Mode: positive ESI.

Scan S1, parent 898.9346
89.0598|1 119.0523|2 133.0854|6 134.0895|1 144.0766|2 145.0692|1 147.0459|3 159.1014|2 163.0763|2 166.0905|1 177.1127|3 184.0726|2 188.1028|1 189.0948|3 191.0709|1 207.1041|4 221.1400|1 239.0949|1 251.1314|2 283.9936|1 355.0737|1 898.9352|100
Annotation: Fragments with one fitting formula: 133.0854 C6H13O3+, 89.0598 C4H9O2+. RT 558 s.

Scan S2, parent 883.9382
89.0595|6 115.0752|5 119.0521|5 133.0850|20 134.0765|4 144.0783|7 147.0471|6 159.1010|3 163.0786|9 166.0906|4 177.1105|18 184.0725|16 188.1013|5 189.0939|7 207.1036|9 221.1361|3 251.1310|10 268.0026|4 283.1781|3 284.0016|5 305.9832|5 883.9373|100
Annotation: Fragments with one fitting formula: 159.1010 C8H15O3+, 115.0752 C6H11O2+, 89.0595 C4H9O2+. RT 526 s.

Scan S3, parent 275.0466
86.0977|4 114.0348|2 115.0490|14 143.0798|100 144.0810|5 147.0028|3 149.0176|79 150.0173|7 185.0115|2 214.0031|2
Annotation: Fragments with one fitting formula: 115.0490 C4H7N2O2+. RT 24 s.

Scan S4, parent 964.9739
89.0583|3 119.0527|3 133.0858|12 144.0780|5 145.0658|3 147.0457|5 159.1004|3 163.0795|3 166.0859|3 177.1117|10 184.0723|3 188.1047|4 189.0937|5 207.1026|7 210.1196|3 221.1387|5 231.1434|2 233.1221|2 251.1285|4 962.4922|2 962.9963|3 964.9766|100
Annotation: Fragments with one fitting formula: 166.0859 C9H12NO2+, 133.0858 C6H13O3+, 89.0583 C4H9O2+. RT 555 s.

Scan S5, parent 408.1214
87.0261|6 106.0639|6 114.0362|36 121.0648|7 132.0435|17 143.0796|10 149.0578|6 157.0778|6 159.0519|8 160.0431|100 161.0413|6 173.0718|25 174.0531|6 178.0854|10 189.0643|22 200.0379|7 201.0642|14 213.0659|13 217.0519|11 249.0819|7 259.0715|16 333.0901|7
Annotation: Ion C18H22N3O6S+, likely [M+H]+ of C18H21N3O6S; structure open. (p = 0.96). RT 254 s.
Chance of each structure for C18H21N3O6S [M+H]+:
COC(C(=O)NC(=O)NC1C(=O)N2C1SC(C)(C)C2C(=O)O)c1ccccc1 (in silico), p=0.08
COC(=O)NC(C(=O)NC1C(=O)N2C1SC(C)(C)C2C(=O)O)c1ccccc1 (in silico), p=0.03
something else, p=0.89

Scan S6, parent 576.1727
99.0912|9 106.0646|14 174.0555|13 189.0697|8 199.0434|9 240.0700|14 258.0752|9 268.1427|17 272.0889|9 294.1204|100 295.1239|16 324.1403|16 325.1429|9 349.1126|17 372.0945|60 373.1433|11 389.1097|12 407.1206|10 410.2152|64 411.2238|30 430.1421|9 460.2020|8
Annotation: Fragments with one fitting formula: 106.0646 C7H8N+, 99.0912 C5H11N2+. RT 175 s.

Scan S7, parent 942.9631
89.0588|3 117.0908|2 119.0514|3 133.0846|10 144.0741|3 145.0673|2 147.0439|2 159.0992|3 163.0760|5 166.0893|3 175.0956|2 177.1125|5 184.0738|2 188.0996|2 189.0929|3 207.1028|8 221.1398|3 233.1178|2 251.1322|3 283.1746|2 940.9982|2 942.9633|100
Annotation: Fragments with one fitting formula: 117.0908 C6H13O2+, 89.0588 C4H9O2+. RT 557 s.

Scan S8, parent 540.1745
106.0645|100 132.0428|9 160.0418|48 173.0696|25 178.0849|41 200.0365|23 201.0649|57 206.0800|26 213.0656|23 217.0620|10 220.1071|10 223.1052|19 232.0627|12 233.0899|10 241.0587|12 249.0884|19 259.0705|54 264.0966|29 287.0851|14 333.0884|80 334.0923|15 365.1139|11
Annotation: Fragments with one fitting formula: 106.0645 C7H8N+. Candidate ion formulas, none certain: C30H26N3O7+ 0.09. RT 202 s.

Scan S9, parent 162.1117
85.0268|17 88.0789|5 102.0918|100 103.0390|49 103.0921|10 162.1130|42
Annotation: Precursor loses C3H9N to 103.0390. Composition C7H16NO3+; not identified further. This scan alone may not settle the call. RT 18 s.

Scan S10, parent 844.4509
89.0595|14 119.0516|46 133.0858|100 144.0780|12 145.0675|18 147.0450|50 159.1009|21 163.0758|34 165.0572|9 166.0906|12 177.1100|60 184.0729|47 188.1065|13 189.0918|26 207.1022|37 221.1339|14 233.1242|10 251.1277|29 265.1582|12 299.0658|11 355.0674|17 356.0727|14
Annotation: Fragments with one fitting formula: 159.1009 C8H15O3+, 133.0858 C6H13O3+, 89.0595 C4H9O2+. RT 492 s.

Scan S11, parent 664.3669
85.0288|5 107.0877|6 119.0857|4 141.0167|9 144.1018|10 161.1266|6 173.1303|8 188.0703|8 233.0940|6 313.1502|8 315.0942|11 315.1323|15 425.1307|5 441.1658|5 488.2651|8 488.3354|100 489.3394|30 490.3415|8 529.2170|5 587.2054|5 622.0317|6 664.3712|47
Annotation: Precursor loses C6H8O6 to 488.3354. Fragments with one fitting formula: 144.1018 C7H14NO2+. RT 298 s.

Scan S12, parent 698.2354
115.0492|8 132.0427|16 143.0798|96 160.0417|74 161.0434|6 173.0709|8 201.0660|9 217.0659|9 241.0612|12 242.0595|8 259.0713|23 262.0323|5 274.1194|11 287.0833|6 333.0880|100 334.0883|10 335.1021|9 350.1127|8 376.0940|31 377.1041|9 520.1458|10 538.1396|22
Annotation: Fragments with one fitting formula: 143.0798 C6H11N2O2+, 115.0492 C4H7N2O2+. RT 223 s.

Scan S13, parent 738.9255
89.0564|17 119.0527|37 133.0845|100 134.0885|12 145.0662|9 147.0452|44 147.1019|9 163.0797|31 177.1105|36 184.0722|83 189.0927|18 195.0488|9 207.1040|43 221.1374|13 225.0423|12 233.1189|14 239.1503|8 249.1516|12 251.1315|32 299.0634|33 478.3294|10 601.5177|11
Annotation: Not annotated. RT 460 s.

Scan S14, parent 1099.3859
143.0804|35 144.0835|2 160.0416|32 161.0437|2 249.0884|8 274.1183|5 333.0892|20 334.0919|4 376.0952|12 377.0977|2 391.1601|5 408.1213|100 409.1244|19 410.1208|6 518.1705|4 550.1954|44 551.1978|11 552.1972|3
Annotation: Peaks explained: 160.0416 C6H10NO2S+, 143.0804 C6H11N2O2+. Tentative composition C48H63N10O16S2+. (p = 0.73). RT 254 s.
Chance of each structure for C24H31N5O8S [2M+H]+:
CCN1CCN(C(=O)NC(C(=O)NC(C(=O)OC)C2NC(C(=O)O)C(C)(C)S2)c2ccccc2)C(=O)C1=O, p=0.30
something else, p=0.70

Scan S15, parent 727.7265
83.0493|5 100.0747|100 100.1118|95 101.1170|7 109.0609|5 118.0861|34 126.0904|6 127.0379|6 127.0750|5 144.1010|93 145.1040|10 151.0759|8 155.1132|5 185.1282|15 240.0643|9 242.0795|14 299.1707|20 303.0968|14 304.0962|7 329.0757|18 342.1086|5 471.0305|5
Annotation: Fragments with one fitting formula: 144.1010 C7H14NO2+, 118.0861 C5H12NO2+, 100.1118 C6H14N+, 83.0493 C5H7O+. Candidate ion formulas, none certain: C45H95N2O4+ 0.18. RT 152 s.

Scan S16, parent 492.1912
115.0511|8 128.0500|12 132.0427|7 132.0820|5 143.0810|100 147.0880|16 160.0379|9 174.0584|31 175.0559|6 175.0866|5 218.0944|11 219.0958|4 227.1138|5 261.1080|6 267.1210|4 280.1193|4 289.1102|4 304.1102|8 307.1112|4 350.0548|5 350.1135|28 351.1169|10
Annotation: [M+H]+ of C22H29N5O6S, probably CCN1CCN(C(=O)NC(C(=O)NCC2NC(C(=O)O)C(C)(C)S2)c2ccccc2)C(=O)C1=O. Class: Carboxylic acids and derivatives. (p = 0.74). RT 219 s.
Chance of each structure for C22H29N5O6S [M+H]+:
CCN1CCN(C(=O)NC(C(=O)NCC2NC(C(=O)O)C(C)(C)S2)c2ccccc2)C(=O)C1=O, p=0.74
something else, p=0.26

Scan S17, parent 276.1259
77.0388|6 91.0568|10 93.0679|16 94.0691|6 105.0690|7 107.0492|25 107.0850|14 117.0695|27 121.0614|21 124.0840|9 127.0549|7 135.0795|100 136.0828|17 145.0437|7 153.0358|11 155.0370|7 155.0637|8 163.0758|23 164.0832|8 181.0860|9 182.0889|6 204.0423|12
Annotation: Fragments with one fitting formula: 117.0695 C9H9+, 107.0850 C8H11+, 105.0690 C8H9+, 77.0388 C6H5+. RT 163 s.

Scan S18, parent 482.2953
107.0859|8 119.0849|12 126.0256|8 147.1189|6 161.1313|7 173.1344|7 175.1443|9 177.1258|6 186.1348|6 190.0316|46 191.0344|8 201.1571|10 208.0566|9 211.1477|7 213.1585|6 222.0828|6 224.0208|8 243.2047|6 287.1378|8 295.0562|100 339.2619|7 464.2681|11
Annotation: Fragments with one fitting formula: 161.1313 C12H17+, 119.0849 C9H11+. RT 294 s.

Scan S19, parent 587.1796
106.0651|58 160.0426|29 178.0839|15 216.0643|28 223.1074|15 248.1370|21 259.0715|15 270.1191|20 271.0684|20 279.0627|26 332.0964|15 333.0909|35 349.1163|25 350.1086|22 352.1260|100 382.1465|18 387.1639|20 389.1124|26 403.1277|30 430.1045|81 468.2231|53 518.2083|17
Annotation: Fragments with one fitting formula: 106.0651 C7H8N+. RT 205 s.

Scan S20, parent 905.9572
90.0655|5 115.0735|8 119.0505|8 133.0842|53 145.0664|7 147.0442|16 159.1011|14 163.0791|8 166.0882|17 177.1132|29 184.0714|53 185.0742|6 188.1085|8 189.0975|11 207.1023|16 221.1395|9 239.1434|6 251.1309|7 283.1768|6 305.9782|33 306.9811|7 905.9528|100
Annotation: Fragments with one fitting formula: 159.1011 C8H15O3+. RT 525 s.

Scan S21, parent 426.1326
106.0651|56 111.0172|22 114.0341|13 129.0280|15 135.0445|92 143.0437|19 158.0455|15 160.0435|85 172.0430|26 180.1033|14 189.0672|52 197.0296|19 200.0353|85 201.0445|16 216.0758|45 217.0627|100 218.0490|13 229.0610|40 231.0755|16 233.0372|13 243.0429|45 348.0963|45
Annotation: Assigned ions: 189.0672 C7H13N2O2S+, 106.0651 C7H8N+. Ion C18H24N3O7S+, likely [M+H]+ of C18H23N3O7S; structure open. Class: Carboxylic acids and derivatives. (p = 0.87). RT 212 s.

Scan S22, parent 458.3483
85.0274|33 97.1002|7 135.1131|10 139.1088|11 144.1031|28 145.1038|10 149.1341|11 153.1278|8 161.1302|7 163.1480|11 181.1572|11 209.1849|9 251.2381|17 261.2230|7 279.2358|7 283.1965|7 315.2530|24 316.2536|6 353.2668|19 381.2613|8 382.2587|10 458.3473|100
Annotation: Fragments with one fitting formula: 97.1002 C7H13+, 85.0274 C4H5O2+. RT 341 s.

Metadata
Organism: Homo sapiens
Mass spectrometer: maXis
Sample metadata: material: plasma
Project: S aureus infection biomarkers
